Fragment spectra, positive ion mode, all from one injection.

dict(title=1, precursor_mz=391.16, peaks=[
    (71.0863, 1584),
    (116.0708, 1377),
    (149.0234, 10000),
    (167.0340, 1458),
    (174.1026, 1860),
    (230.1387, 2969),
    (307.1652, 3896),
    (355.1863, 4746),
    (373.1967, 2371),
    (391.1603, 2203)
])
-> By mass alone: 174.1026 C10H12N3+, 149.0234 C8H5O3+, 116.0708 C5H10NO2+. Commonly read as 149.0234 (phthalate), though other structures fit. Formula: undetermined. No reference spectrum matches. RT = 96 s

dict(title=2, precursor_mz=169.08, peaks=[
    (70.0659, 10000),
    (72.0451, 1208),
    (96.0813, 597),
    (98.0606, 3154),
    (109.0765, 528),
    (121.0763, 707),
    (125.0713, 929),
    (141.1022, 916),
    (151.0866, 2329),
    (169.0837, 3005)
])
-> By mass alone: 121.0763 C7H9N2+, 109.0765 C6H9N2+, 96.0813 C6H10N+. Formula: undetermined. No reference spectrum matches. RT = 42 s

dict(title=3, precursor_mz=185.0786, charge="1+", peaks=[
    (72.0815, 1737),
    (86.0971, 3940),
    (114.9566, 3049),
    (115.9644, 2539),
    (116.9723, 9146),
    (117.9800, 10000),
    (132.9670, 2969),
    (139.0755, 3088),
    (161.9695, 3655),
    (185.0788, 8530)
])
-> Formula: undetermined. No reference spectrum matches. RT = 78 s

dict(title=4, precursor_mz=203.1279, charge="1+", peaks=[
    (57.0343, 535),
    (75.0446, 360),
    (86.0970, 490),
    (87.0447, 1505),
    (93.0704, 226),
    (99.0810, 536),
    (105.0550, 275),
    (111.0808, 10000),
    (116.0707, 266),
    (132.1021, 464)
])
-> By mass alone: 111.0808 C7H11O+, 99.0810 C6H11O+, 87.0447 C4H7O2+. Formula: undetermined. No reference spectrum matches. RT = 85 s

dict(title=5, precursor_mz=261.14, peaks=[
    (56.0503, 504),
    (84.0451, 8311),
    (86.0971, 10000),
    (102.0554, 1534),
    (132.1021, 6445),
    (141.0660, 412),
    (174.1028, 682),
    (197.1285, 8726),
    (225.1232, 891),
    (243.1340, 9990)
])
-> By mass alone: 132.1021 C6H14NO2+, 102.0554 C4H8NO2+, 86.0971 C5H12N+, 84.0451 C4H6NO+. Commonly read as 86.0971 (leucine or isoleucine immonium), 84.0451 (glutamate or glutamine fragment), though other structures fit. Formula: undetermined. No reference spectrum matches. RT = 46 s

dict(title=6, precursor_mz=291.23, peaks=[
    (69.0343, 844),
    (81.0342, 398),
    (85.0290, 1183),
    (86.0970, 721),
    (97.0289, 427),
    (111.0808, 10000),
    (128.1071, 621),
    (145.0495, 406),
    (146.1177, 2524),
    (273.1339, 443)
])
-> By mass alone: 111.0808 C7H11O+, 86.0970 C5H12N+, 85.0290 C4H5O2+. Formula: undetermined. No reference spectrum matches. RT = 46 s

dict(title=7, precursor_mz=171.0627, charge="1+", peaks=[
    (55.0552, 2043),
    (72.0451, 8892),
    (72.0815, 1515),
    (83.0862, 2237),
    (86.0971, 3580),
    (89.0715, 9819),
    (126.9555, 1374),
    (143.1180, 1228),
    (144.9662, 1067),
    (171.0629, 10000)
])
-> Formula: undetermined. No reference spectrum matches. RT = 40 s

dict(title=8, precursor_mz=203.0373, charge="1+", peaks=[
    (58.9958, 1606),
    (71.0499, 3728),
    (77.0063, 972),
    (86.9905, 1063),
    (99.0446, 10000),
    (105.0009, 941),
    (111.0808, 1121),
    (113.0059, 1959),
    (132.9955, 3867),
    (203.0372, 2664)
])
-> By mass alone: 111.0808 C7H11O+, 99.0446 C5H7O2+. Formula: undetermined. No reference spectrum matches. RT = 98 s

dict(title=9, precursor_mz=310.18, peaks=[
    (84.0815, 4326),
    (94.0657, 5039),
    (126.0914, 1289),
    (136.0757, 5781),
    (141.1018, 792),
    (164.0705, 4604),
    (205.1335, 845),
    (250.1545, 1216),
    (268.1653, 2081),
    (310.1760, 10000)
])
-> By mass alone: 136.0757 C8H10NO+, 126.0914 C7H12NO+, 94.0657 C6H8N+, 84.0815 C5H10N+. Commonly read as 136.0757 (tyrosine immonium), 84.0815 (lysine or pipecolate immonium), though other structures fit. Formula: undetermined. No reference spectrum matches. RT = 81 s

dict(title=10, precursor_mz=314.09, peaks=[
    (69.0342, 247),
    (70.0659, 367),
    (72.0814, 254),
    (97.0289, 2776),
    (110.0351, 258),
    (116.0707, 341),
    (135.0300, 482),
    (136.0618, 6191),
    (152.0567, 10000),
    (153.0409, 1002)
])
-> By mass alone: 136.0618 C5H6N5+, 97.0289 C5H5O2+. Commonly read as 136.0618 (protonated adenine), though other structures fit. Formula: undetermined. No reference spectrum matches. RT = 88 s

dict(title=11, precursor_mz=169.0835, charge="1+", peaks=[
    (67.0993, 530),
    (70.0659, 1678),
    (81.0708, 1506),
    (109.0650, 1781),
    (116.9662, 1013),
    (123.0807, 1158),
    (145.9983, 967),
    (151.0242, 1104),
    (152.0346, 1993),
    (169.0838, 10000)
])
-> Formula: undetermined. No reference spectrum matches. RT = 66 s

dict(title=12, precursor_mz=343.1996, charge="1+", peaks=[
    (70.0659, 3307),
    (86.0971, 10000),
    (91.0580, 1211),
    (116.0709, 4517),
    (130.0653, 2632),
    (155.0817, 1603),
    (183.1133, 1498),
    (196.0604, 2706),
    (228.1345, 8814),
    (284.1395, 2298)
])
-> By mass alone: 155.0817 C7H11N2O2+, 130.0653 C9H8N+, 116.0709 C5H10NO2+, 86.0971 C5H12N+. Commonly read as 130.0653 (indole methylene), 86.0971 (leucine or isoleucine immonium), though other structures fit. Formula: undetermined. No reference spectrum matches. RT = 80 s

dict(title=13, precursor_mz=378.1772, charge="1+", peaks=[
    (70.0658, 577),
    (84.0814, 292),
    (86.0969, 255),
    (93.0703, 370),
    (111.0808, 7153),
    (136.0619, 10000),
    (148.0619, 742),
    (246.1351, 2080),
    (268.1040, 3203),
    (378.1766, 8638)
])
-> By mass alone: 148.0619 C6H6N5+, 136.0619 C5H6N5+, 111.0808 C7H11O+. Commonly read as 136.0619 (protonated adenine), though other structures fit. Formula: undetermined. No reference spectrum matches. RT = 95 s

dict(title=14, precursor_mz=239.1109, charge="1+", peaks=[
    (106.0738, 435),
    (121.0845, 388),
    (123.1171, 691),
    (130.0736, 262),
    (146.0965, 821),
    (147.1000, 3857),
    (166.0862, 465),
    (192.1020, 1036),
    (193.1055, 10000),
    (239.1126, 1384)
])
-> The ion is C12H16NO4+. What was isolated is the M+1 isotope of that ion. RT = 51 s

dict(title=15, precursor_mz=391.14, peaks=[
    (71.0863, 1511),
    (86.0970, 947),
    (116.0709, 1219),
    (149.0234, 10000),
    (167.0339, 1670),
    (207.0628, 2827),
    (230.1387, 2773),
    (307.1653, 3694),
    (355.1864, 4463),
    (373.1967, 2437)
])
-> By mass alone: 149.0234 C8H5O3+, 116.0709 C5H10NO2+, 86.0970 C5H12N+. Commonly read as 149.0234 (phthalate), though other structures fit. Formula: undetermined. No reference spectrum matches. RT = 94 s

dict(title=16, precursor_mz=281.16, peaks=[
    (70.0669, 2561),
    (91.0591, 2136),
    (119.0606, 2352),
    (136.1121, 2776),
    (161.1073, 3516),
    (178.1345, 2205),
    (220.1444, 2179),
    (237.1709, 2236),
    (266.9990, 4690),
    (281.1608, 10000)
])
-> By mass alone: 161.1073 C10H13N2+, 136.1121 C9H14N+, 119.0606 C7H7N2+. Formula: undetermined. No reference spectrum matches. RT = 89 s

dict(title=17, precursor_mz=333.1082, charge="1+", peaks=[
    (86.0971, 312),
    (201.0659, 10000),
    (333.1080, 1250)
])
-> Formula: undetermined. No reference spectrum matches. RT = 89 s

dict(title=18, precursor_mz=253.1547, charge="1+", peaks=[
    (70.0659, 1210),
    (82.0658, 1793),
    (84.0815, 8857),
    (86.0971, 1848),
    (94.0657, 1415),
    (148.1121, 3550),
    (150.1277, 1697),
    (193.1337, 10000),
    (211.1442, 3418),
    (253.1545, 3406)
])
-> By mass alone: 150.1277 C10H16N+, 148.1121 C10H14N+, 94.0657 C6H8N+, 86.0971 C5H12N+. Commonly read as 86.0971 (leucine or isoleucine immonium), though other structures fit. Formula: undetermined. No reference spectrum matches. RT = 76 s

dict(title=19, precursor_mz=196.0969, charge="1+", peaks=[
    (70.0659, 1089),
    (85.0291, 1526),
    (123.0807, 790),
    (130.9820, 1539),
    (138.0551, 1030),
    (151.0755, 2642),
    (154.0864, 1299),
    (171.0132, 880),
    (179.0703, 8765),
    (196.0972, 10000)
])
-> By mass alone: 154.0864 C8H12NO2+, 138.0551 C7H8NO2+, 123.0807 C8H11O+. Formula: undetermined. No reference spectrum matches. RT = 64 s

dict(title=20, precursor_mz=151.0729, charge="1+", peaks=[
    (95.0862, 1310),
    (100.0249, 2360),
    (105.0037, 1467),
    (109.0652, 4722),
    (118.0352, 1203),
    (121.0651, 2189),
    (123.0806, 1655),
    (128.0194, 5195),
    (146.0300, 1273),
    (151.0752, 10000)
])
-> By mass alone: 109.0652 C7H9O+, 95.0862 C7H11+. Formula: undetermined. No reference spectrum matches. RT = 97 s

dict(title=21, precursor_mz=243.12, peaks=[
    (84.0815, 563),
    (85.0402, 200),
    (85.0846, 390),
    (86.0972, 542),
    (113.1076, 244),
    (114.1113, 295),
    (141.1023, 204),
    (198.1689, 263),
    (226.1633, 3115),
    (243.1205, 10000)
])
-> By mass alone: 141.1023 C7H13N2O+, 113.1076 C6H13N2+. Formula: undetermined. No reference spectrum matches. RT = 62 s

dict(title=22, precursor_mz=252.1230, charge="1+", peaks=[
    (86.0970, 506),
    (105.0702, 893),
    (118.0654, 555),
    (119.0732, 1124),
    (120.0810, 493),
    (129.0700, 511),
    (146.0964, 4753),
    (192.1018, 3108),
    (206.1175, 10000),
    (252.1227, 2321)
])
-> By mass alone: 146.0964 C10H12N+, 129.0700 C10H9+, 118.0654 C8H8N+, 105.0702 C8H9+, 86.0970 C5H12N+. Formula: undetermined. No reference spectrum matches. RT = 102 s

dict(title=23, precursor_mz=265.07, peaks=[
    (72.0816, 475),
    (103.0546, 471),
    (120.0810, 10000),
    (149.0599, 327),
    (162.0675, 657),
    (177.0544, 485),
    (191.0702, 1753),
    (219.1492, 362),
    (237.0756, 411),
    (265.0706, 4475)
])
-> Formula: undetermined. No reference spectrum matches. RT = 98 s

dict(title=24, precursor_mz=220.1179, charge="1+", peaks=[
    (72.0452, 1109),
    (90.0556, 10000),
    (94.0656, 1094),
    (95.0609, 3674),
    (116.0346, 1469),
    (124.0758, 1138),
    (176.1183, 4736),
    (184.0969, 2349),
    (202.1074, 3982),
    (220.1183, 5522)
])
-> By mass alone: 116.0346 C4H6NO3+, 95.0609 C5H7N2+, 94.0656 C6H8N+, 90.0556 C3H8NO2+. Formula: undetermined. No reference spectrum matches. RT = 44 s

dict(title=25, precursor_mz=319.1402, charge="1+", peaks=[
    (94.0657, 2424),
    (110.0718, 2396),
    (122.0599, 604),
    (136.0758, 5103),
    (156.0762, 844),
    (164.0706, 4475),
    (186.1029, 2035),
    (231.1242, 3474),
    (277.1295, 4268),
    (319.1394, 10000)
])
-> By mass alone: 136.0758 C8H10NO+, 122.0599 C7H8NO+, 110.0718 C5H8N3+, 94.0657 C6H8N+. Commonly read as 136.0758 (tyrosine immonium), 110.0718 (histidine immonium), though other structures fit. Formula: undetermined. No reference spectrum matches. RT = 72 s

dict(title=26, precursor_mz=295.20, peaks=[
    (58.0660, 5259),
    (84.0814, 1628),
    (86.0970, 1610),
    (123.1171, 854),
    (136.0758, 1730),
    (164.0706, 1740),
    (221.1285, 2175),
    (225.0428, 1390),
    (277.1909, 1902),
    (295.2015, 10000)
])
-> By mass alone: 136.0758 C8H10NO+, 123.1171 C9H15+, 86.0970 C5H12N+, 84.0814 C5H10N+. Commonly read as 136.0758 (tyrosine immonium), 86.0970 (leucine or isoleucine immonium), 84.0814 (lysine or pipecolate immonium), though other structures fit. Formula: undetermined. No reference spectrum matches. RT = 99 s

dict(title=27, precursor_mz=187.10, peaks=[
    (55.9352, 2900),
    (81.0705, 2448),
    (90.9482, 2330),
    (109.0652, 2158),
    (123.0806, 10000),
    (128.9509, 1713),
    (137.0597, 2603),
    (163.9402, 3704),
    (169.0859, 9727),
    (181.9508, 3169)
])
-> By mass alone: 81.0705 C6H9+. Formula: undetermined. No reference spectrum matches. RT = 88 s

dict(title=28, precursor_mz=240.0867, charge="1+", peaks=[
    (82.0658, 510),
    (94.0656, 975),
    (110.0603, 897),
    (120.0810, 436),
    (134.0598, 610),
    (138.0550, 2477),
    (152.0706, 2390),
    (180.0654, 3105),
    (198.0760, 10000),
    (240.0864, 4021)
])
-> By mass alone: 152.0706 C8H10NO2+, 138.0550 C7H8NO2+, 110.0603 C6H8NO+, 94.0656 C6H8N+. Formula: undetermined. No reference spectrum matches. RT = 100 s

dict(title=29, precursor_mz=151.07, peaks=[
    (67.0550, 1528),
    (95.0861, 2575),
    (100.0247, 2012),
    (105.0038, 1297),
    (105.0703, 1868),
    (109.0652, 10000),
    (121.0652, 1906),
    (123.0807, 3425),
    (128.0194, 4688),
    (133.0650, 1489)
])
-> Formula: undetermined. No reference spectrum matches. RT = 95 s

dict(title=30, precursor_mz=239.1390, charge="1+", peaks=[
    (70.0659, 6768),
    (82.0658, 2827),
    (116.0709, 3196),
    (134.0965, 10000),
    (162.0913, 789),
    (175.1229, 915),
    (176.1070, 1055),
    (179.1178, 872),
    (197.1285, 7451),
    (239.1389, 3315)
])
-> By mass alone: 162.0913 C10H12NO+, 134.0965 C9H12N+, 116.0709 C5H10NO2+, 82.0658 C5H8N+. Formula: undetermined. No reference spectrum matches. RT = 87 s

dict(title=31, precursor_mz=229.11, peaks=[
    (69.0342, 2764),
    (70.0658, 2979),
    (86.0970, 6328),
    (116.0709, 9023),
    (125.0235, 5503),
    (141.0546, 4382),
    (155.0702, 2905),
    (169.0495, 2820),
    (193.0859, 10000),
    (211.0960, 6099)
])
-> By mass alone: 86.0970 C5H12N+. Commonly read as 86.0970 (leucine or isoleucine immonium), though other structures fit. Formula: undetermined. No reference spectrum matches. RT = 100 s

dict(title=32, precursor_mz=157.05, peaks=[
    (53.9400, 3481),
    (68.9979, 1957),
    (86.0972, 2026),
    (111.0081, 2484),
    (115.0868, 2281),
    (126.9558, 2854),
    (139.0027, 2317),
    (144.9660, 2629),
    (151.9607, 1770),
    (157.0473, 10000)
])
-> By mass alone: 111.0081 C5H3O3+. Formula: undetermined. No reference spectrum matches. RT = 25 s

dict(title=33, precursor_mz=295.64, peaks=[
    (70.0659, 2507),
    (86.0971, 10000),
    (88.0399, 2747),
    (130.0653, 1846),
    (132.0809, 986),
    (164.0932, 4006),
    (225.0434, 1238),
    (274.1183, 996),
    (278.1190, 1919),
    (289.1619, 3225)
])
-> By mass alone: 88.0399 C3H6NO2+, 86.0971 C5H12N+. Commonly read as 86.0971 (leucine or isoleucine immonium), though other structures fit. Formula: undetermined. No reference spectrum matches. RT = 83 s

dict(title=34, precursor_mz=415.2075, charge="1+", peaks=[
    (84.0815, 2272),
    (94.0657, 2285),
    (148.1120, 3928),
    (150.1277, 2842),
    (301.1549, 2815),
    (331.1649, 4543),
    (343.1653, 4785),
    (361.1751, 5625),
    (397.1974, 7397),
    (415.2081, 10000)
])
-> By mass alone: 150.1277 C10H16N+, 148.1120 C10H14N+, 94.0657 C6H8N+. Formula: undetermined. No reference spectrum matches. RT = 77 s

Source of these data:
Organism or sample type: Nigrospora oryzae
Instrument: Q Exactive Plus
Preparation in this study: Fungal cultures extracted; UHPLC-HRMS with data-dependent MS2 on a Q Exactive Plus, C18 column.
Method: UHPLC-HRMS ddMS2 C18 Q Exactive Plus
Study: environmental fungi dataset 01
